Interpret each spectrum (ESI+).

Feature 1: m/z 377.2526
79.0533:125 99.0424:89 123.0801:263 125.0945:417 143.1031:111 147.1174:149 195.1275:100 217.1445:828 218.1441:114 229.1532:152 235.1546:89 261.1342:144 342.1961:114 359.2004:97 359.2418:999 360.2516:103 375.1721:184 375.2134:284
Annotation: Mass differences fit H2O to 359.2418. Ion C19H37O7+, likely [M+H]+ of C19H36O7; structure open. This scan alone may not settle the call. Confidence 0.73. Observed at 230 s.
Candidates for C19H36O7 [M+H]+, with the chance of each: CC(C)(CCCCOCCCCC(C)(C)C(=O)OCC(O)CO)C(=O)O (in silico), p=0.08; CCCC(CCC)(OCC(O)COC(CCC)(CCC)C(=O)O)C(=O)O, p=0.05; CCCC(CCC)(OCC(CO)OC(CCC)(CCC)C(=O)O)C(=O)O, p=0.03; other, p=0.84

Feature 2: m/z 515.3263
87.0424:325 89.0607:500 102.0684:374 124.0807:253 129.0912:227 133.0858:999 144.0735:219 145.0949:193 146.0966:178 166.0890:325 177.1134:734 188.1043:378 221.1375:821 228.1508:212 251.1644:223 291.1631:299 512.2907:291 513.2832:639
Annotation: Best ion formula, uncertain: C23H48NO11+. What was isolated is the M+1 isotope of that ion. Observed at 220 s.

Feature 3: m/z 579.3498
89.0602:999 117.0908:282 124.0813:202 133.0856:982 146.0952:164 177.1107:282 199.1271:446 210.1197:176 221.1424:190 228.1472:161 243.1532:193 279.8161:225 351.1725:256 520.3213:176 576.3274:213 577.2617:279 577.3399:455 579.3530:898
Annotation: Best ion formula, uncertain: C32H51O9+. This scan alone may not settle the call. Observed at 227 s.

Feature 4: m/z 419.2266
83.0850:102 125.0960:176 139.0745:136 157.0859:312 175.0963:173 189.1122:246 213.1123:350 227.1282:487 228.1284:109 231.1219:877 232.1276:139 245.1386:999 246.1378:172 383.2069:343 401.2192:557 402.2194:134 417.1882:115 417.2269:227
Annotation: Mass differences fit 2 H2O to 383.2069. Fragment formulas: 383.2069 C20H31O7+, 245.1386 C12H21O5+, 231.1219 C11H19O5+, 227.1282 C12H19O4+, 213.1123 C11H17O4+, 157.0859 C8H13O3+. Best ion formula, uncertain: C20H35O9+. Observed at 235 s.

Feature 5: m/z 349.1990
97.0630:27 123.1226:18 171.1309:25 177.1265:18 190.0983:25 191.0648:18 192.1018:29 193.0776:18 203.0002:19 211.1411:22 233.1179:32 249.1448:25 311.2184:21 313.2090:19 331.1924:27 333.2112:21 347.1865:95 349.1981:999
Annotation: No annotation. Observed at 234 s.

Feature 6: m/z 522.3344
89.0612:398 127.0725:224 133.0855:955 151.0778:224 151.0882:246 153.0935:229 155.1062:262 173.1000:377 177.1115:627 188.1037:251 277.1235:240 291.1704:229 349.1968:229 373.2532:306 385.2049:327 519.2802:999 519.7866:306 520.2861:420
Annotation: No annotation. Observed at 229 s.

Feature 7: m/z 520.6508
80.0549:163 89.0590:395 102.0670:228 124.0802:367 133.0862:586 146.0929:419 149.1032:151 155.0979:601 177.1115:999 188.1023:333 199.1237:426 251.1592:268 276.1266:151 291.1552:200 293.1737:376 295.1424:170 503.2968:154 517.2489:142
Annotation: By mass alone: 133.0862 C6H13O3+, 89.0590 C4H9O2+. Often a marker: 133.0862 (polyethylene glycol unit), 89.0590 (polyethylene glycol unit); isomers are possible. Observed at 222 s.

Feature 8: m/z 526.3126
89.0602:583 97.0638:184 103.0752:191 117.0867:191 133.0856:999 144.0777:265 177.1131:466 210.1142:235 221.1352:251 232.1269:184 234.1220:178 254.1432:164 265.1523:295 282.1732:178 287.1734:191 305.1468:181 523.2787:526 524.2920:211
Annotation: By mass alone: 103.0752 C5H11O2+, 89.0602 C4H9O2+. Often a marker: 89.0602 (polyethylene glycol unit); isomers are possible. Observed at 221 s.

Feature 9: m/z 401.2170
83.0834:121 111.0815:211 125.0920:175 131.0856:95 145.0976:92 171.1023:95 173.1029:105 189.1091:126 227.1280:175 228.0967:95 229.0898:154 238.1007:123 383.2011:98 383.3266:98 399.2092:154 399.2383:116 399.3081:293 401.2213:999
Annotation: By mass alone: 173.1029 C6H13N4O2+, 171.1023 C9H15O3+, 145.0976 C6H13N2O2+, 131.0856 C10H11+. Observed at 234 s.

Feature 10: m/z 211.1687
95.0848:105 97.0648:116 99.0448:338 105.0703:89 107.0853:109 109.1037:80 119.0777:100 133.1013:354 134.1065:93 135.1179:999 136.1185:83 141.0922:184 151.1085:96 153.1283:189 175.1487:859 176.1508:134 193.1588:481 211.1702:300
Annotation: Mass differences fit H2O to 193.1588, 2 H2O to 175.1487. Ion formula C13H23O2+; adduct and structure open. Confidence 0.91. Observed at 224 s.
Candidates for C13H22O2 [M+H]+, with the chance of each: Octahydro-2,5,5,8a-tetramethyl-7H-1-benzopyran-7-one, CC1CCC2C(C)(C)CC(=O)CC2(C)O1, p=0.10; 2,6,6-trimethyl-10-methylidene-1-oxaspiro[4.5]decan-9-ol, C=C1C(O)CCC(C)(C)C12CCC(C)O2, p=0.07; 2,6,6,10-tetramethyl-1-oxaspiro[4.5]decan-9-one, CC1CCC2(O1)C(C)C(=O)CCC2(C)C, p=0.04; other, p=0.79

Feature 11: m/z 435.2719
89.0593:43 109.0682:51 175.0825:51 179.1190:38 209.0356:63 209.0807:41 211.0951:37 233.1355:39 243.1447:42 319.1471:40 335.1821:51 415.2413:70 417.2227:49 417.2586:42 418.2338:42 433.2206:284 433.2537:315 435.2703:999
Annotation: Best ion formula, uncertain: C23H40NaO6+. This scan alone may not settle the call. Observed at 233 s.

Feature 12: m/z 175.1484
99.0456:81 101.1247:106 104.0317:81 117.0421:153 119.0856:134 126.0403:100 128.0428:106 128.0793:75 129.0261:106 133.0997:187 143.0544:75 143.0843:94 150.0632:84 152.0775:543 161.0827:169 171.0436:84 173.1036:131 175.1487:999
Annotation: Mass differences fit C4H8 to 119.0856. Ion formula C13H19+; adduct and structure open. This scan alone may not settle the call. Observed at 224 s.

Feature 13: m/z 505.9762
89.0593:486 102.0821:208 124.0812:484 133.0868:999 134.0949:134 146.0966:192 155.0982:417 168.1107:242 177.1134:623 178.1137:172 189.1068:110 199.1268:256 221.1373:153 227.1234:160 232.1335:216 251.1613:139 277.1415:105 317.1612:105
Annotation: By mass alone: 146.0966 C10H12N+, 89.0593 C4H9O2+. Often a marker: 89.0593 (polyethylene glycol unit); isomers are possible. Observed at 221 s.

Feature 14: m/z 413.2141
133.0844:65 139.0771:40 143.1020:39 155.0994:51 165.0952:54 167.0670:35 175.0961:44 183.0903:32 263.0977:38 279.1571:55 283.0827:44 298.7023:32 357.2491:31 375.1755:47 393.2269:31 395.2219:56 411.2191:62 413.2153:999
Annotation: Ion formula C19H34NaO8+; adduct and structure open. This ion alone may not settle the call. Observed at 225 s.

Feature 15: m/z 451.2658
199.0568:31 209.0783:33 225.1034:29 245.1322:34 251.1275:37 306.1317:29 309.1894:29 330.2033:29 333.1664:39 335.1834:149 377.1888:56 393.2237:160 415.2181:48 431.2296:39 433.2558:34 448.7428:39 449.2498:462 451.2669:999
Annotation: Best ion formula, uncertain: C23H40NaO7+. This scan alone may not settle the call. Observed at 233 s.

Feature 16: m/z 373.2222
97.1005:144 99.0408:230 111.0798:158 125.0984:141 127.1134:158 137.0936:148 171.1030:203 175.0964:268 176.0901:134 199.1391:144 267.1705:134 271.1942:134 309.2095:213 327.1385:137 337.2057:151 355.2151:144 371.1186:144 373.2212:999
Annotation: Best ion formula, uncertain: C19H33O7+. This scan alone may not settle the call. Some main peaks are unassigned, so the spectrum may be mixed. Observed at 227 s.

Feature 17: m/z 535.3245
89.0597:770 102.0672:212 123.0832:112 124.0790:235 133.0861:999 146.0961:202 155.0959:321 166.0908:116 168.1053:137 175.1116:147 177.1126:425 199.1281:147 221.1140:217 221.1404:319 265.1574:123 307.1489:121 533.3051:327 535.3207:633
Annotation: By mass alone: 146.0961 C10H12N+, 133.0861 C6H13O3+, 89.0597 C4H9O2+. Often a marker: 133.0861 (polyethylene glycol unit), 89.0597 (polyethylene glycol unit); isomers are possible. Observed at 224 s.

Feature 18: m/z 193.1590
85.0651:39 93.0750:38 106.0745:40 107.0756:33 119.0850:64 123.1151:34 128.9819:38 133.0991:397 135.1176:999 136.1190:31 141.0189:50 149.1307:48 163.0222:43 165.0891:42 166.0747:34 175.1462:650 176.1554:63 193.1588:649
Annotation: Ion formula C13H21O+; adduct and structure open. This scan alone may not settle the call. Observed at 224 s.

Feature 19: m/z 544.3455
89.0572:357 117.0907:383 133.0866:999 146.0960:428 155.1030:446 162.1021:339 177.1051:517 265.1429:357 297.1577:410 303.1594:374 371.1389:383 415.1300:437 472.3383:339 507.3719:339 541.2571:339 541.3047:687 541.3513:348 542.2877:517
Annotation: Best ion formula, uncertain: C28H50NO9+. This scan alone may not settle the call. Observed at 231 s.

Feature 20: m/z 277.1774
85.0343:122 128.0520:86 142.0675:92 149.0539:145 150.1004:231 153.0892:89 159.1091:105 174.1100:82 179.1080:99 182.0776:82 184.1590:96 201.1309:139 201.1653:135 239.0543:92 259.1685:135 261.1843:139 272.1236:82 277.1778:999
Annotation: Best ion formula, uncertain: C15H26NaO3+. This scan alone may not settle the call. Observed at 226 s.

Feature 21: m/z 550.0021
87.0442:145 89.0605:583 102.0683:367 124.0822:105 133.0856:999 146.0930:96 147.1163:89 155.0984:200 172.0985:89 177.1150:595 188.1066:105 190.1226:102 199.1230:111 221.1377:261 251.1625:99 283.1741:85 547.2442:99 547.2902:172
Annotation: By mass alone: 147.1163 C11H15+, 87.0442 C4H7O2+. Observed at 225 s.

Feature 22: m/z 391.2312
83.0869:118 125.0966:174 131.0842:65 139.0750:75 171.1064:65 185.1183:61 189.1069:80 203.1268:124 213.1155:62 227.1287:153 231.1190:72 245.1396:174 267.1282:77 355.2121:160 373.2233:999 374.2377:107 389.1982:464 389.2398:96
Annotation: Best ion formula, uncertain: C20H33F2O5+. This scan alone may not settle the call. Observed at 228 s.

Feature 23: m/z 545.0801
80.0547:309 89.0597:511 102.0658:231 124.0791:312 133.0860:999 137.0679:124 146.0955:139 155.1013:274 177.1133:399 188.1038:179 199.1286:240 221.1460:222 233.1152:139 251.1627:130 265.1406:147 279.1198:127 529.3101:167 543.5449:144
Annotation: By mass alone: 133.0860 C6H13O3+, 102.0658 C3H8N3O+, 89.0597 C4H9O2+. Often a marker: 133.0860 (polyethylene glycol unit), 89.0597 (polyethylene glycol unit); isomers are possible. Observed at 238 s.

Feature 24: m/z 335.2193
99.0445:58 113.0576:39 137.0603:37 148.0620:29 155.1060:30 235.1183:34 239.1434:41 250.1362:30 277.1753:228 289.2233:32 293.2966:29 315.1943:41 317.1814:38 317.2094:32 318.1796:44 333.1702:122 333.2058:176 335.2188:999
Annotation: Mass differences fit H2O to 317.2094. Best ion formula, uncertain: C18H32NaO4+. This scan alone may not settle the call. Observed at 224 s.

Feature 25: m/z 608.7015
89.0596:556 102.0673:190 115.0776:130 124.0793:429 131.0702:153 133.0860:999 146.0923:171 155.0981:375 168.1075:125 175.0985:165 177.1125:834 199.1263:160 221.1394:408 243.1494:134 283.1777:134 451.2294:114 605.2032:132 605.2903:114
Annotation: By mass alone: 146.0923 C5H12N3O2+, 133.0860 C6H13O3+, 131.0702 C6H11O3+, 89.0596 C4H9O2+. Often a marker: 133.0860 (polyethylene glycol unit), 89.0596 (polyethylene glycol unit); isomers are possible. Observed at 230 s.
